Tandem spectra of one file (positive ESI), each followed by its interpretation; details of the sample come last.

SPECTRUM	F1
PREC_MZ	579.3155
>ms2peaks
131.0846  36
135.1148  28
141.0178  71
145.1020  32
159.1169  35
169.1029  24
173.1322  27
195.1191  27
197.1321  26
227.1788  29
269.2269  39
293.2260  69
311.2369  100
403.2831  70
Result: Best ion formula, uncertain: C31H47O10+. Estimated probability 0.88. Retention 3.8 min.
Assigned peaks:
  m/z 403.2831 C25H39O4+ (C6H8O6 lost)
  m/z 311.2369 C22H31O+
  m/z 293.2260 C22H29+
  m/z 269.2269 C20H29+
  m/z 227.1788 C17H23+
  m/z 197.1321 C15H17+
  m/z 173.1322 C13H17+
  m/z 169.1029 C13H13+
  m/z 159.1169 C12H15+
  m/z 145.1020 C11H13+
  m/z 141.0178 C6H5O4+
  m/z 131.0846 C10H11+

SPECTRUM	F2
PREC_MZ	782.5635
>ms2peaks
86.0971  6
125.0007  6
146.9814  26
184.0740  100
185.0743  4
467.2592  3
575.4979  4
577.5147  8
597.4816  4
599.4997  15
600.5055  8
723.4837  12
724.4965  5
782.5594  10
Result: Best ion formula, uncertain: C42H82NNaO8P+. Estimated probability 0.64. Retention 5.3 min.
Assigned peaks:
  m/z 782.5594 C42H82NNaO8P+ (precursor)
  m/z 724.4965 C38H72NNaO8P+ (C4H10 lost)
  m/z 600.5055 C33H72NNaO4P+ (C9H10O4 lost)
  m/z 146.9814 C2H5NaO4P+
  m/z 86.0971 C5H12N+

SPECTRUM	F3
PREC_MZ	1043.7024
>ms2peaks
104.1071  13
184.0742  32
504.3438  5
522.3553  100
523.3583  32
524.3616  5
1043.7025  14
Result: The ion is C52H105N2O14P2+. Some main peaks are unassigned, so the spectrum may be mixed. Retention 3.8 min.

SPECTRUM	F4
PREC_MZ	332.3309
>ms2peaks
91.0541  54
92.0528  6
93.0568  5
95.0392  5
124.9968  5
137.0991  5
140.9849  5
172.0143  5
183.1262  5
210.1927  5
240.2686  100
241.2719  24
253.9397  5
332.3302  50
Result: The ion is C23H42N+. Likely class: Benzene and substituted derivatives. A better scan would help confirm this. Estimated probability 0.95. Retention 4.2 min.
Assigned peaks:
  m/z 332.3302 C23H42N+ (precursor)
  m/z 240.2686 C16H34N+ (C7H8 lost)
  m/z 91.0541 C7H7+

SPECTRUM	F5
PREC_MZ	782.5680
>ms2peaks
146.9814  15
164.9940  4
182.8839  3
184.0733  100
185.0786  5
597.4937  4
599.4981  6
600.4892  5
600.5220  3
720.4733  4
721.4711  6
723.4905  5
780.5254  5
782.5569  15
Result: A weak lead: PC 36:4, C44H80NO8P, [M+H]+. Estimated probability 0.58. Retention 4.8 min.
Assigned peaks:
  m/z 723.4905 C41H72O8P+ (C3H9N lost)
  m/z 184.0733 C5H15NO4P+

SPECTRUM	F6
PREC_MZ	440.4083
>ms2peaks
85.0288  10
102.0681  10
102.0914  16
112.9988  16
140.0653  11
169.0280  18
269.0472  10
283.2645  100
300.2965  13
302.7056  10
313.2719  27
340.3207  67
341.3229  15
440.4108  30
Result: Best ion formula, uncertain: C27H54NO3+. A better scan would help confirm this. Estimated probability 0.77. Retention 4.4 min.
Assigned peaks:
  m/z 440.4108 C27H54NO3+ (precursor)
  m/z 340.3207 C21H42NO2+ (C6H12O lost)
  m/z 313.2719 C19H37O3+ (C8H17N lost)
  m/z 283.2645 C18H35O2+ (C9H19NO lost)
  m/z 102.0914 C5H12NO+
  m/z 85.0288 C4H5O2+

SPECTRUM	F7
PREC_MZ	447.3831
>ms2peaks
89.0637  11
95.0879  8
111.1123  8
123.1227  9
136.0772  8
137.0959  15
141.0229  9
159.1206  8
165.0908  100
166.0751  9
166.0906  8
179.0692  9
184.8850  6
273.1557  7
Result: Best ion formula, uncertain: C29H51O3+. A better scan would help confirm this. Estimated probability 0.85. Retention 4.8 min.
Candidates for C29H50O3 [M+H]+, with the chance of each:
  Cc1c(C)c2c(c(C)c1O)CCC(C)(CCCC(C)CC(O)CC(C)CCCC(C)C)O2: 0.13
  13-hydroxy-alpha-tocopherol, Cc1c(C)c2c(c(C)c1O)CCC(C)(CCCC(C)CCCC(C)CCCC(C)CO)O2: 0.10
  Cc1c(C)c2c(c(C)c1O)CCC(C)(CCCC(C)CCCC(C)CCCC(C)(C)O)O2: 0.03
  Cc1c(C)c2c(c(C)c1O)CCC(C)(CCCC(C)CCCC(C)CCC(O)C(C)C)O2: 0.03
  Cc1c(C)c2c(c(C)c1O)CCC(C)(COCCC(C)CCCC(C)CCCC(C)C)O2: 0.03
  not listed: 0.68
Assigned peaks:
  m/z 179.0692 C10H11O3+
  m/z 165.0908 C10H13O2+
  m/z 137.0959 C9H13O+

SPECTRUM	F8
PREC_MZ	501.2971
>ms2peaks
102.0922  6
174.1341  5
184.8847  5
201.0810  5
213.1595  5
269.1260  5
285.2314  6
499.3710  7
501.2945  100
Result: Best ion formula, uncertain: C24H47NaO7P+. This ion alone may not settle the call. Retention 5.5 min.

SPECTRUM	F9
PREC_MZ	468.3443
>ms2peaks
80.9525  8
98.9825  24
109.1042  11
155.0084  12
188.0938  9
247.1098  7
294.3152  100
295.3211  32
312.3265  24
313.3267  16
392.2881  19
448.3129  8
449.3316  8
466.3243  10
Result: Best ion formula, uncertain: C23H51NO6P+. A better scan would help confirm this. Estimated probability 0.87. Retention 4.4 min.
Assigned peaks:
  m/z 312.3265 C20H42NO+ (C3H9O5P lost)
  m/z 294.3152 C20H40N+ (C3H11O6P lost)

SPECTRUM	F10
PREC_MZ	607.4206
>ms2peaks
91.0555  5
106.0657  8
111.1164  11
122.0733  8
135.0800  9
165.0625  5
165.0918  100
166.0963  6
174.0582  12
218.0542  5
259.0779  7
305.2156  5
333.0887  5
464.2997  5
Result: Best ion formula, uncertain: C35H59O8+. Likely class: Prenol lipids. Estimated probability 0.80. Retention 5.1 min.
Assigned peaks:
  m/z 259.0779 C18H11O2+
  m/z 165.0918 C10H13O2+
  m/z 135.0800 C9H11O+
  m/z 111.1164 C8H15+
  m/z 91.0555 C7H7+

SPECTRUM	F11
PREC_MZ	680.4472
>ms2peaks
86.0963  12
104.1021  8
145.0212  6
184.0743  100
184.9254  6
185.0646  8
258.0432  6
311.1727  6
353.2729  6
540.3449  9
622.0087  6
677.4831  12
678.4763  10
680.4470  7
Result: Best ion formula, uncertain: C34H67NO10P+. Estimated probability 0.65. Retention 5.2 min.
Assigned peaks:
  m/z 680.4470 C34H67NO10P+ (precursor)
  m/z 185.0646 C5H13O7+
  m/z 86.0963 C5H12N+

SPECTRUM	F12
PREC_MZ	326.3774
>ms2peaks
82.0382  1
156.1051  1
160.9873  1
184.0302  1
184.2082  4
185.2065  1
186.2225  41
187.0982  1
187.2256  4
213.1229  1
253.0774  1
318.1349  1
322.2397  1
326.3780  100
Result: [M]+ of C22H48N; probably Didecyl-dimethylammonium, CCCCCCCCCC[N+](C)(C)CCCCCCCCCC or a near isomer. Likely class: Organonitrogen compounds. A better scan would help confirm this. Estimated probability 0.81. Retention 4.5 min.
Candidates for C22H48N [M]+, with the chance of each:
  Didecyl-dimethylammonium, CCCCCCCCCC[N+](C)(C)CCCCCCCCCC: 0.81
  not listed: 0.19
Assigned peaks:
  m/z 326.3780 C22H48N+ (precursor)
  m/z 186.2225 C12H28N+ (C10H20 lost)

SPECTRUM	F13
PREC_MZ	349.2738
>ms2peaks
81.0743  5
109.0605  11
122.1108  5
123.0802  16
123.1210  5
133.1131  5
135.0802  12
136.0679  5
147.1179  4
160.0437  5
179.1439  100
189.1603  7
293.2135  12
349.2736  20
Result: Best ion formula, uncertain: C22H37O3+. A better scan would help confirm this. Estimated probability 0.89. Retention 4.5 min.
Candidates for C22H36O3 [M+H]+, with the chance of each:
  CCCC=Cc1oc(CCCCCCCCCCC(=O)O)c(C)c1C: 0.12
  not listed: 0.88
Assigned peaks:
  m/z 349.2736 C22H37O3+ (precursor)
  m/z 293.2135 C18H29O3+ (C4H8 lost)
  m/z 179.1439 C12H19O+ (C10H18O2 lost)
  m/z 147.1179 C11H15+
  m/z 135.0802 C9H11O+
  m/z 123.0802 C8H11O+

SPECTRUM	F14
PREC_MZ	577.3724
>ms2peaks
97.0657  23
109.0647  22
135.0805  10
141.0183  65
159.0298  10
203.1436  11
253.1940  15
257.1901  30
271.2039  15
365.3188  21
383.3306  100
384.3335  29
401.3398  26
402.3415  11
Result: C33H53O8+; most likely C33H52O8 as [M+H]+. No structure assigned. Likely class: Steroids and steroid derivatives. Estimated probability 0.85. Retention 3.5 min.
Assigned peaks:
  m/z 401.3398 C27H45O2+ (C6H8O6 lost)
  m/z 383.3306 C27H43O+ (C6H10O7 lost)
  m/z 365.3188 C27H41+
  m/z 271.2039 C19H27O+
  m/z 257.1901 C18H25O+
  m/z 253.1940 C19H25+
  m/z 203.1436 C14H19O+
  m/z 159.0298 C6H7O5+
  m/z 141.0183 C6H5O4+
  m/z 135.0805 C9H11O+
  m/z 109.0647 C7H9O+
  m/z 97.0657 C6H9O+

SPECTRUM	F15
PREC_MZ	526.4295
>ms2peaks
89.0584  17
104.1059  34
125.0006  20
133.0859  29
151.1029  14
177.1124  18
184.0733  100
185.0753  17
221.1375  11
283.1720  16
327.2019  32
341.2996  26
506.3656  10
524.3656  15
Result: Small ions: 104.1059 C5H14NO+, 89.0584 C4H9O2+. No confident formula. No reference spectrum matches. Retention 4.9 min.

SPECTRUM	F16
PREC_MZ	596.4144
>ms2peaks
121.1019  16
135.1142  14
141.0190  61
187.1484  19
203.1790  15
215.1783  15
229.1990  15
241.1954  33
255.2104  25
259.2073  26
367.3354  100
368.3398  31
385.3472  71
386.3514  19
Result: C33H58NO8+; most likely C33H54O8 as [M+NH4]+. No structure assigned. Likely class: Steroids and steroid derivatives. Estimated probability 0.83. Retention 3.9 min.
Assigned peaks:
  m/z 385.3472 C27H45O+
  m/z 367.3354 C27H43+
  m/z 259.2073 C18H27O+
  m/z 255.2104 C19H27+
  m/z 241.1954 C18H25+
  m/z 215.1783 C16H23+
  m/z 203.1790 C15H23+
  m/z 187.1484 C14H19+
  m/z 141.0190 C6H5O4+
  m/z 121.1019 C9H13+

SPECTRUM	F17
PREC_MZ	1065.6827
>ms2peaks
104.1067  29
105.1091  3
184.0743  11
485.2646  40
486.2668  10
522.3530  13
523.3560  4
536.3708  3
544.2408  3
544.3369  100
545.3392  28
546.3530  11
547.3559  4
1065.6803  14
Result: The ion is C52H104N2NaO14P2+. Some main peaks are unassigned, so the spectrum may be mixed. Retention 3.8 min.

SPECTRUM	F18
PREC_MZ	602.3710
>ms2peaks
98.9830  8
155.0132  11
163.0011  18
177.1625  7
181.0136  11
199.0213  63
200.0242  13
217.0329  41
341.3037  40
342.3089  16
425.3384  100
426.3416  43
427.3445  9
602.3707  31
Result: Best ion formula, uncertain: C33H54NaO8+. The selected precursor is its M+1 isotope peak. Estimated probability 0.63. Retention 3.9 min.

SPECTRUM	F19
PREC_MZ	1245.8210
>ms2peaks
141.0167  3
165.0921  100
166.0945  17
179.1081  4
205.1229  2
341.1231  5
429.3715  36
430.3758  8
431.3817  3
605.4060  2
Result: Best ion formula, uncertain: C70H117O18+. Likely class: Prenol lipids. Estimated probability 0.77. Retention 4.7 min.
Assigned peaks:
  m/z 429.3715 C29H49O2+
  m/z 341.1231 C16H21O8+
  m/z 179.1081 C11H15O2+
  m/z 165.0921 C10H13O2+

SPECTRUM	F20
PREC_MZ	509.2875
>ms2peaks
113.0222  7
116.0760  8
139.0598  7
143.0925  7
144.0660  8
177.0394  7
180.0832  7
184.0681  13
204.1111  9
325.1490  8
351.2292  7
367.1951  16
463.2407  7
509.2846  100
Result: Best ion formula, uncertain: C29H42NaO6+. A better scan would help confirm this. Retention 5.4 min.

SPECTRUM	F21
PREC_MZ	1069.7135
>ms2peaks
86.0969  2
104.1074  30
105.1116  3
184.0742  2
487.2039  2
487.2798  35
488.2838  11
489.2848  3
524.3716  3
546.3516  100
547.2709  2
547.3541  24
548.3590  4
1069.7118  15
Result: The ion is C52H108N2NaO14P2+. Some main peaks are unassigned, so the spectrum may be mixed. Retention 4.3 min.

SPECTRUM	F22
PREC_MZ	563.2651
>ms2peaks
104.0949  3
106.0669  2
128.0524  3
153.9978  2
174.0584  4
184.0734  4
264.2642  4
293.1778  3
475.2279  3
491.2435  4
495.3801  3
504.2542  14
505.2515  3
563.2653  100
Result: Best ion formula, uncertain: C34H35N4O4+. A better scan would help confirm this. Retention 5.4 min.

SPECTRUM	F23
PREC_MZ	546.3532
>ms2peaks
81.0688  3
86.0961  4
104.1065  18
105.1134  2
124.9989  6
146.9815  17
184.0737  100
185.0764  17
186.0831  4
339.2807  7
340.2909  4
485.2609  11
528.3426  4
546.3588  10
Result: A weak lead: LPC 20:3, C28H52NO7P, [M+H]+. Estimated probability 0.69. Retention 3.7 min.
Assigned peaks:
  m/z 546.3588 C28H53NO7P+ (precursor)
  m/z 528.3426 C28H51NO6P+ (H2O lost)
  m/z 184.0737 C5H15NO4P+
  m/z 124.9989 C2H6O4P+
  m/z 104.1065 C5H14NO+

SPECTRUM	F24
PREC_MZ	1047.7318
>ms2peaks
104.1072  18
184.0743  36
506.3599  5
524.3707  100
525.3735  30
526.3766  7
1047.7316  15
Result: The ion is C52H109N2O14P2+. Some main peaks are unassigned, so the spectrum may be mixed. Retention 4.3 min.

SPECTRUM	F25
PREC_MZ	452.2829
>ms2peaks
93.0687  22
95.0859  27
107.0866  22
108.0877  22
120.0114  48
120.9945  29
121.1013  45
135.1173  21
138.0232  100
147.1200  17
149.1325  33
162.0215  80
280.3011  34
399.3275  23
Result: [M+H]+ of C25H41NO4S; best candidate, uncertain: CC(=O)NC(CS(=O)CC=C(C)CCC=C(C)CCC=C(C)CCC=C(C)C)C(=O)O. Estimated probability 0.53. Retention 4.1 min.
Candidates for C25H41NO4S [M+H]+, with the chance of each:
  CC(=O)NC(CS(=O)CC=C(C)CCC=C(C)CCC=C(C)CCC=C(C)C)C(=O)O: 0.53
  not listed: 0.47
Assigned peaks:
  m/z 280.3011 C19H38N+ (C6H4O4S lost)
  m/z 162.0215 C5H8NO3S+
  m/z 149.1325 C11H17+
  m/z 147.1200 C8H19S+
  m/z 138.0232 C3H8NO3S+
  m/z 135.1173 C10H15+
  m/z 121.1013 C9H13+
  m/z 120.9945 C3H5O3S+
  m/z 120.0114 C3H6NO2S+
  m/z 107.0866 C8H11+
  m/z 95.0859 C7H11+
  m/z 93.0687 C7H9+

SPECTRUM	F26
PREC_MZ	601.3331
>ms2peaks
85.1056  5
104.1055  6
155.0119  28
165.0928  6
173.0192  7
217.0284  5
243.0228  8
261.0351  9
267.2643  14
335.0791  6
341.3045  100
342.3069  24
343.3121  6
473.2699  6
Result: Probably LPI 18:0, C27H53O12P, as [M+H]+. Estimated probability 0.73. Retention 4.0 min.
Assigned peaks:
  m/z 473.2699 C24H42O7P+ (C3H12O5 lost)
  m/z 341.3045 C21H41O3+

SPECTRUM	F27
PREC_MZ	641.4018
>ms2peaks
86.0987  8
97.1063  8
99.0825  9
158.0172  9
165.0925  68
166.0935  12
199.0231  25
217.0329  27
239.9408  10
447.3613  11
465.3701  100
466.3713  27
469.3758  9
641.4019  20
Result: Best ion formula, uncertain: C36H58NaO8+. Estimated probability 0.73. Retention 4.9 min.
Assigned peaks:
  m/z 641.4019 C36H58NaO8+ (precursor)
  m/z 465.3701 C30H50NaO2+ (C6H8O6 lost)
  m/z 165.0925 C10H13O2+

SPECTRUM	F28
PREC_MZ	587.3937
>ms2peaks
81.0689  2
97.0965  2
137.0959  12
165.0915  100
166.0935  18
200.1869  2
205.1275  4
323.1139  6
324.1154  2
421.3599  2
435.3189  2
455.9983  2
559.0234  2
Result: The ion is C35H55O7+. A better scan would help confirm this. Estimated probability 0.92. Retention 4.6 min.
Assigned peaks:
  m/z 323.1139 C16H19O7+
  m/z 165.0915 C10H13O2+
  m/z 137.0959 C9H13O+

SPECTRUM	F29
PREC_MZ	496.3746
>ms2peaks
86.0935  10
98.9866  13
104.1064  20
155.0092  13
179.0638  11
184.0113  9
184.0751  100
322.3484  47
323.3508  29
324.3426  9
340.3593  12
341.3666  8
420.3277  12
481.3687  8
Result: Best ion formula, uncertain: C25H55NO6P+. Retention 5.2 min.

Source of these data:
Organism: Mus musculus
MS platform: impact
This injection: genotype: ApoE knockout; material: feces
Title: ApoE-Knockout Mice Hypoxia Antibiotics
